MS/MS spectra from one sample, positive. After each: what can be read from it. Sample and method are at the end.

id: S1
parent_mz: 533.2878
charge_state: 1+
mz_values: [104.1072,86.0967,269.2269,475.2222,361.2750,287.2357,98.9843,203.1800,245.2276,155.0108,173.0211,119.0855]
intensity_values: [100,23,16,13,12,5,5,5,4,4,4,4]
Low-mass fragments fit 104.1072 C5H14NO+, 86.0967 C5H12N+. Possible markers: 104.1072 (choline), 86.0967 (leucine or isoleucine immonium). No formula scored well. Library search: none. RT = 372 s

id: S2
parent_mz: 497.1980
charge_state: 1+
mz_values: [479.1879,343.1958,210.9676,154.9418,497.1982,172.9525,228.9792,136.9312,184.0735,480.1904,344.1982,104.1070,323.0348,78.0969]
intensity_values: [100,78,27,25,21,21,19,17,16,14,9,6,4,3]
Losses from the precursor: H2O to 479.1879. Low-mass fragments fit 104.1070 C5H14NO+. No formula scored well. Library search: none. RT = 360 s

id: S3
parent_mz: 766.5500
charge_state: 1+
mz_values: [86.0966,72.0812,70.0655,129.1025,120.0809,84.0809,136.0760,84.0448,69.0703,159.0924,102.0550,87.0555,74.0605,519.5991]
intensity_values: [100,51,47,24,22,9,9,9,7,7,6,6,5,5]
Low-mass fragments fit 159.0924 C10H11N2+, 136.0760 C8H10NO+, 129.1025 C6H13N2O+, 120.0809 C8H10N+, 102.0550 C4H8NO2+, 87.0555 C3H7N2O+, 86.0966 C5H12N+, 84.0809 C5H10N+, 84.0448 C4H6NO+, 74.0605 C3H8NO+, 72.0812 C4H10N+, 70.0655 C4H8N+, 69.0703 C5H9+. Possible markers: 120.0809 (phenylalanine immonium), 86.0966 (leucine or isoleucine immonium), 70.0655 (proline immonium). No formula scored well. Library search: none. RT = 326 s

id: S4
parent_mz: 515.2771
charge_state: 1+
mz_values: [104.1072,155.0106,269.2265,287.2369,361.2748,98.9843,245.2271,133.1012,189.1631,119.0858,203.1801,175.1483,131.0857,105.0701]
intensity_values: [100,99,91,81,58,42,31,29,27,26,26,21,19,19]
Ion formula probably C26H44O8P+. (p = 0.82). RT = 372 s.
Fragment ions: 361.2748 C23H37O3+; 287.2369 C20H31O+; 269.2265 C20H29+; 245.2271 C18H29+; 203.1801 C15H23+; 189.1631 C14H21+; 175.1483 C13H19+; 155.0106 C3H8O5P+; 133.1012 C10H13+; 131.0857 C10H11+; 119.0858 C9H11+; 105.0701 C8H9+; 98.9843 H4O4P+

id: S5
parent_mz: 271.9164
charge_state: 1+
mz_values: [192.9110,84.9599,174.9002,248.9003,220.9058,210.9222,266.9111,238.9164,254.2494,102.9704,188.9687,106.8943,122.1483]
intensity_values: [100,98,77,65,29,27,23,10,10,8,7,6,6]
Reads as inorganic or metal-containing ion. (p = 0.80). RT = 336 s

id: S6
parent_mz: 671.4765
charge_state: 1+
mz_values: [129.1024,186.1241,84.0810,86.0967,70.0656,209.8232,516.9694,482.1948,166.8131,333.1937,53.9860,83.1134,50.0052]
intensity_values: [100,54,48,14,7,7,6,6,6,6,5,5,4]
Low-mass fragments fit 129.1024 C6H13N2O+, 86.0967 C5H12N+, 84.0810 C5H10N+, 70.0656 C4H8N+. Possible markers: 84.0810 (lysine or pipecolate immonium). No formula scored well. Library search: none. RT = 324 s

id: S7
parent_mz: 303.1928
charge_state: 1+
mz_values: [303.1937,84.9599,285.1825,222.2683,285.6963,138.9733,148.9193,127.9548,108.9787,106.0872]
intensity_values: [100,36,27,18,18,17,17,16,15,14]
Ion formula probably C17H28NaO3+. This scan alone may not settle the call. RT = 348 s

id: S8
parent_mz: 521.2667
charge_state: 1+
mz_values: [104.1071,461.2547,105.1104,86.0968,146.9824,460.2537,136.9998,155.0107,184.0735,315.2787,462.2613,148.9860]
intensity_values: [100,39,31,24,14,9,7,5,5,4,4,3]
Low-mass fragments fit 104.1071 C5H14NO+, 86.0968 C5H12N+. Possible markers: 104.1071 (choline). No formula scored well. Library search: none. RT = 372 s

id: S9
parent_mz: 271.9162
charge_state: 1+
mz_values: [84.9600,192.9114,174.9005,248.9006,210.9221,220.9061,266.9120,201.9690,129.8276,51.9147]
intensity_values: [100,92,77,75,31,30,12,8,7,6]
Reads as inorganic or metal-containing ion. (p = 0.80). RT = 303 s

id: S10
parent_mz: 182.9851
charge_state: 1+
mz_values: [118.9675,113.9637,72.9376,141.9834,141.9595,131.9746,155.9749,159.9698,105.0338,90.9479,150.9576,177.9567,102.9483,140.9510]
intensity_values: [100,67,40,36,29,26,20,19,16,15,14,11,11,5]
Reads as inorganic or metal-containing ion. (p = 0.80). RT = 320 s

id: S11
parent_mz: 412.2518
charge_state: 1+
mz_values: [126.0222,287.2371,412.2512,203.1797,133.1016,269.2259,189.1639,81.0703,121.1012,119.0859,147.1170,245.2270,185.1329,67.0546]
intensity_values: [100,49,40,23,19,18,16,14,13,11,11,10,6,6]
A weak lead: FA 20:4 amide of taurine, C22H37NO4S, [M+H]+. (p = 0.66). RT = 378 s.
Fragment ions: 412.2512 precursor; 287.2371 C20H31O+; 269.2259 C20H29+; 245.2270 C18H29+; 203.1797 C15H23+; 189.1639 C14H21+; 185.1329 C14H17+; 147.1170 C11H15+; 133.1016 C10H13+; 126.0222 C2H8NO3S+; 121.1012 C9H13+; 119.0859 C9H11+; 81.0703 C6H9+; 67.0546 C5H7+

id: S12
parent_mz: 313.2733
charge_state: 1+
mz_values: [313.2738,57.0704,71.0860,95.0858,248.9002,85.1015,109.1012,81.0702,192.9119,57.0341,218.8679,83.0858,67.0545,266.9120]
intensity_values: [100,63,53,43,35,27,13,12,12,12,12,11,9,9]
Likely the lipid MG 16:0 (C19H38O4, [M+H-H2O]+). (p = 0.79). RT = 356 s.
Fragment ions: 313.2738 precursor; 109.1012 C8H13+; 95.0858 C7H11+; 85.1015 C6H13+; 83.0858 C6H11+; 81.0702 C6H9+; 71.0860 C5H11+; 67.0545 C5H7+; 57.0704 C4H9+; 57.0341 C3H5O+

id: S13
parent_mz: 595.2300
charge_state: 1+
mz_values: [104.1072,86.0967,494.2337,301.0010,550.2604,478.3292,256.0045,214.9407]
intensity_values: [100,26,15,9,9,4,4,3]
Low-mass fragments fit 104.1072 C5H14NO+, 86.0967 C5H12N+. Possible markers: 104.1072 (choline), 86.0967 (leucine or isoleucine immonium). No formula scored well. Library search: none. RT = 373 s

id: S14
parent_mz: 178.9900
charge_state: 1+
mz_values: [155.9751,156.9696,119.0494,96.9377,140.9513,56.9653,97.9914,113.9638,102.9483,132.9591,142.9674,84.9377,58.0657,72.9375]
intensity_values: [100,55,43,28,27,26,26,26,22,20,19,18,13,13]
Reads as inorganic or metal-containing ion. (p = 0.80). RT = 350 s

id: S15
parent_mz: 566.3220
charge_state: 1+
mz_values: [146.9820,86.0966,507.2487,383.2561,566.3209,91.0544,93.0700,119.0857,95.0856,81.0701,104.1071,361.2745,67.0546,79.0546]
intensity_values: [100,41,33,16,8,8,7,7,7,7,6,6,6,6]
C28H50NNaO7P+; most likely C28H50NO7P as [M+Na]+. No structure assigned. Likely class: Glycerophospholipids. (p = 0.98). RT = 357 s.
Fragment ions: 566.3209 precursor; 507.2487 C25H41NaO7P+ loss of C3H9N; 361.2745 C23H37O3+; 146.9820 C2H5NaO4P+; 119.0857 C9H11+; 104.1071 C5H14NO+; 95.0856 C7H11+; 93.0700 C7H9+; 91.0544 C7H7+; 86.0966 C5H12N+; 81.0701 C6H9+; 79.0546 C6H7+; 67.0546 C5H7+

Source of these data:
Organism: Mus musculus
MS platform: Q Exactive
Preparation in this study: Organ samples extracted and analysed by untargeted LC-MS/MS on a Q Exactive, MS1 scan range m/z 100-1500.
Sex: female
Data set: ABX 3D Mouse Plates 22-28
MassIVE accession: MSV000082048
